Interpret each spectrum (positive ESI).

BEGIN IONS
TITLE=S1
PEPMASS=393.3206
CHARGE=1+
89.0602 100
85.1017 46 C6H13+
133.0859 43
195.1226 16 C8H19O5+
227.2004 9
177.1121 8
239.1485 8 C10H23O6+
99.1172 5 C7H15+
151.0965 5 C6H15O4+
90.0635 5
95.0859 4 C7H11+
97.1016 4 C7H13+
81.0705 4 C6H9+
83.0861 4
86.1050 4
149.0233 4
107.0705 3
134.0893 3
109.1015 3
107.0857 3
87.0445 3
93.0703 3
END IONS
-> Likely formula C21H44O6 ([M+H]+, ion C21H45O6+). Retention 5.4 min.
Structure candidates for C21H44O6 [M+H]+, most likely first: 2-[2-[2-[2-(2-undecoxyethoxy)ethoxy]ethoxy]ethoxy]ethanol, CCCCCCCCCCCOCCOCCOCCOCCOCCO: 0.34; CCCCCCC(C)CCCOCCOCCOCCOCCOCCO: 0.05; CCCCCCCC(C)CCOCCOCCOCCOCCOCCO: 0.04; none of these: 0.57

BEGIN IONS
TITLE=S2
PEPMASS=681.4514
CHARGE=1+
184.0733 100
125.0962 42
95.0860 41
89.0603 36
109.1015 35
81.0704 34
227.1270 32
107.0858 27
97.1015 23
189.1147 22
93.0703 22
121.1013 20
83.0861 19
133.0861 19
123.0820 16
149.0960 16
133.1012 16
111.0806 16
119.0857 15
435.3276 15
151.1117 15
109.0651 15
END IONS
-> Fragments with one fitting formula: 151.1117 C10H15O+, 133.1012 C10H13+, 133.0861 C6H13O3+, 119.0857 C9H11+, 111.0806 C7H11O+, 109.1015 C8H13+, 109.0651 C7H9O+, 107.0858 C8H11+, 97.1015 C7H13+, 95.0860 C7H11+, 93.0703 C7H9+, 89.0603 C4H9O2+, 83.0861 C6H11+, 81.0704 C6H9+. Retention 5.6 min.

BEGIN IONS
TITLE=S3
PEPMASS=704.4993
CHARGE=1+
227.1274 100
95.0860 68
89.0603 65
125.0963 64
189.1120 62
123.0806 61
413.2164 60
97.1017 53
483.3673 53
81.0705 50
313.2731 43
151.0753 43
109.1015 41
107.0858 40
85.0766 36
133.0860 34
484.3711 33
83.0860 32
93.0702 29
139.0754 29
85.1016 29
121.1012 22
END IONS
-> Fragments with one fitting formula: 133.0860 C6H13O3+, 109.1015 C8H13+, 107.0858 C8H11+, 97.1017 C7H13+, 95.0860 C7H11+, 93.0702 C7H9+, 89.0603 C4H9O2+, 85.1016 C6H13+, 85.0766 C4H9N2+, 83.0860 C6H11+, 81.0705 C6H9+. Retention 5.8 min.

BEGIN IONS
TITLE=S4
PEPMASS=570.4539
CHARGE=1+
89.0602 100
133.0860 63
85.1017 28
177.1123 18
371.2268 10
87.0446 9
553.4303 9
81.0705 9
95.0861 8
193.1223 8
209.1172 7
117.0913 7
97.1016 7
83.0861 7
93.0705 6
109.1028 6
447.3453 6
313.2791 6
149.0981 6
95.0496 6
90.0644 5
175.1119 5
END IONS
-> Fragments with one fitting formula: 133.0860 C6H13O3+, 117.0913 C6H13O2+, 97.1016 C7H13+, 95.0861 C7H11+, 95.0496 C6H7O+, 93.0705 C7H9+, 89.0602 C4H9O2+, 87.0446 C4H7O2+, 85.1017 C6H13+, 83.0861 C6H11+, 81.0705 C6H9+. Retention 5.9 min.

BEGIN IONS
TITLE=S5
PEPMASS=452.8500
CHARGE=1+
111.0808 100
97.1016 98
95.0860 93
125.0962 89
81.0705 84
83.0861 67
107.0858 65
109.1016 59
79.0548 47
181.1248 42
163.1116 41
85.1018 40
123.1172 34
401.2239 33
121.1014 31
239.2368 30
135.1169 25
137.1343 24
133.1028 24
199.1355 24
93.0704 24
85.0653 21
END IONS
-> Fragments with one fitting formula: 163.1116 C11H15O+, 135.1169 C10H15+, 123.1172 C9H15+, 111.0808 C7H11O+, 109.1016 C8H13+, 107.0858 C8H11+, 97.1016 C7H13+, 95.0860 C7H11+, 93.0704 C7H9+, 85.1018 C6H13+, 85.0653 C5H9O+, 83.0861 C6H11+, 81.0705 C6H9+, 79.0548 C6H7+. Retention 5.9 min.

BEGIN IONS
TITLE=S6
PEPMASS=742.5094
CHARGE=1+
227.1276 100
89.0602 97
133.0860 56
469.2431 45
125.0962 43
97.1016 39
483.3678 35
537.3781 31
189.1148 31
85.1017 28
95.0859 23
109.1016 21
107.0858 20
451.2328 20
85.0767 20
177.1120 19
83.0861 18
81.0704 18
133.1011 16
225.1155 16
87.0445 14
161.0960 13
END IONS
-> Tentative formulas, best first: C40H72NO11+ 0.75. Under C40H72NO11+: assigned ions: 537.3781 C31H53O7+, 483.3678 C28H51O6+, 469.2431 C24H37O9+, 227.1276 C12H19O4+, 161.0960 C11H13O+, 133.1011 C10H13+, 109.1016 C8H13+, 107.0858 C8H11+, 97.1016 C7H13+, 95.0859 C7H11+, 87.0445 C4H7O2+, 85.1017 C6H13+, 83.0861 C6H11+, 81.0704 C6H9+. Retention 6.0 min.

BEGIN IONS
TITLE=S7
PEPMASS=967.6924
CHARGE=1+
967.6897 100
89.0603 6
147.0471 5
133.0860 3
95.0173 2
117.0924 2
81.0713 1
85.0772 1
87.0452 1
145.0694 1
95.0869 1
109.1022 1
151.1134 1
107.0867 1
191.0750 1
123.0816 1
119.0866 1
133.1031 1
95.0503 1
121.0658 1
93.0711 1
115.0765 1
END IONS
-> Tentative composition C49H100NaO16+. Another ion of the same compound would help confirm this. Retention 6.0 min.

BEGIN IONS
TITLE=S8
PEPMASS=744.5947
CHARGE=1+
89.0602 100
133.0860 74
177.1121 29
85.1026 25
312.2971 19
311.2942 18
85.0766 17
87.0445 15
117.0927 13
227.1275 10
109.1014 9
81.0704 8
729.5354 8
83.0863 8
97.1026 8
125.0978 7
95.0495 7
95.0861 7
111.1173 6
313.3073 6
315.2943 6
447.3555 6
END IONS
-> Fragments with one fitting formula: 133.0860 C6H13O3+, 111.1173 C8H15+, 109.1014 C8H13+, 95.0861 C7H11+, 95.0495 C6H7O+, 89.0602 C4H9O2+, 87.0445 C4H7O2+, 85.0766 C4H9N2+, 81.0704 C6H9+. Retention 6.0 min.

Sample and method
Source given for the study: environmental samples
MS platform: Q-Exactive
Preparation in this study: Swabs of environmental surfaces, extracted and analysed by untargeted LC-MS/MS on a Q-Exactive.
Material: environmental swab
Setting: human habitat
Data set: MS Human Habitat Group 2
